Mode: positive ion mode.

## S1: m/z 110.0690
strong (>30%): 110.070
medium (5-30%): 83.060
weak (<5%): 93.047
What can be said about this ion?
Likely formula C5H7N3 ([M+H]+, ion C5H8N3+). RT = 576 s.
Peak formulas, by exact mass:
83.060 C4H7N2+
110.070 precursor
Structure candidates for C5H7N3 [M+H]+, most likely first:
3,4-diaminopyridine, N=c1cc[nH]cc1N, p=17%
2,3-Diaminopyridine, Nc1cccnc1N, p=6%
other, p=77%

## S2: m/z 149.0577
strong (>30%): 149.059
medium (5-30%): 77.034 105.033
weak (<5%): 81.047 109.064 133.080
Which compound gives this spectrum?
Likely formula C7H10O2 ([M+Na]+, ion C7H10NaO2+). RT = 450 s

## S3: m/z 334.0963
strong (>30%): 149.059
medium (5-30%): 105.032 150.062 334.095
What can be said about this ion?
No confident match or formula. RT = 180 s

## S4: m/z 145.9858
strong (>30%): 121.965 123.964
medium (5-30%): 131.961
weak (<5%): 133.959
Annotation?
Reads as inorganic or metal-containing ion. RT = 630 s

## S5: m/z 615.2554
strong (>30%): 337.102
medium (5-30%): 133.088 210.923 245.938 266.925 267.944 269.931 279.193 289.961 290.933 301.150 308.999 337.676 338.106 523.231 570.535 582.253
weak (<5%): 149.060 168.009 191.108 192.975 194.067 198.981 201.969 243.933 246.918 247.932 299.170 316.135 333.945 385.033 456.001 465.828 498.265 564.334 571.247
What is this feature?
Ion formula probably C31H39N2O11+. RT = 365 s.
Peak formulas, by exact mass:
149.060 C9H9O2+
191.108 C12H15O2+
279.193 C12H27N2O5+
301.150 C11H25O9+
316.135 C21H18NO2+
385.033 C17H9N2O9+

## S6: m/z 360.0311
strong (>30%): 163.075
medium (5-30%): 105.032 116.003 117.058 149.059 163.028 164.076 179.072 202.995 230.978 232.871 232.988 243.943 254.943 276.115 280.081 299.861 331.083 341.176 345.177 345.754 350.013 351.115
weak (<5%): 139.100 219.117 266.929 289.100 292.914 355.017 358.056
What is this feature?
Candidate ion formulas, none certain: C12H14N3O6S2+ 0.14. RT = 222 s

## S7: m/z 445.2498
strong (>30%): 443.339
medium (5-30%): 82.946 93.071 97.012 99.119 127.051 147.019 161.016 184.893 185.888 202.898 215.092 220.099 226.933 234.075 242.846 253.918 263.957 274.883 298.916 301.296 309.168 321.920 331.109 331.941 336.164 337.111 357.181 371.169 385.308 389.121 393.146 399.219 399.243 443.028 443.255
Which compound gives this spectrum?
Precursor loses CH2O2 to 399.243. By mass alone: 93.071 C7H9+. RT = 530 s

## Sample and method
Sample origin: Homo sapiens
Acquired on: impact
Study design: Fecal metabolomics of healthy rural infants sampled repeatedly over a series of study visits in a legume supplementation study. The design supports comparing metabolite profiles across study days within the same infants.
Clinical group: healthy
Material: feces
Extract: ethanol-water (9:1)
Method: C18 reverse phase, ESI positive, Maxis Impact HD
Time: day 12
Title: Malawi Legume Study
Tags: Stool, metabolomics
MassIVE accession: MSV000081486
